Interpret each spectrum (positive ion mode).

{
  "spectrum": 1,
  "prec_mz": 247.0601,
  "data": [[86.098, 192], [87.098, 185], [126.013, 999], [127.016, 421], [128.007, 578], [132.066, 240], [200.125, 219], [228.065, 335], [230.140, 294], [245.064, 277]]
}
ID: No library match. No formula scored well. Small ions: 132.066 C5H10NO3+. Observed at 0.7 min.

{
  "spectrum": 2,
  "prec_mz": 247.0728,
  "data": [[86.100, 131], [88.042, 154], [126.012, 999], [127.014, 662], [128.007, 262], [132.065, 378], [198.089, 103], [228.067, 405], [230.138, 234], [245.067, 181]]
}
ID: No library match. No formula scored well. Small ions: 132.065 C5H10NO3+. Observed at 0.8 min.

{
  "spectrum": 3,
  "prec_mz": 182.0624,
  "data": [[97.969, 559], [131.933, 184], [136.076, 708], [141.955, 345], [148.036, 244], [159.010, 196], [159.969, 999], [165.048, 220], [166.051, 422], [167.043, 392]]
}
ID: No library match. No formula scored well. Small ions: 136.076 C8H10NO+. Observed at 0.7 min.

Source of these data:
Source: Homo sapiens
Acquired on: maXis
Study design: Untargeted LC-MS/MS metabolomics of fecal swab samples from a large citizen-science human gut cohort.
Sample metadata: material: feces; extract: 90% ethanol, resuspended in 50% methanol; clinical group: unhealthy (not otherwise specified)
Dataset: AmericanGut3K dataset
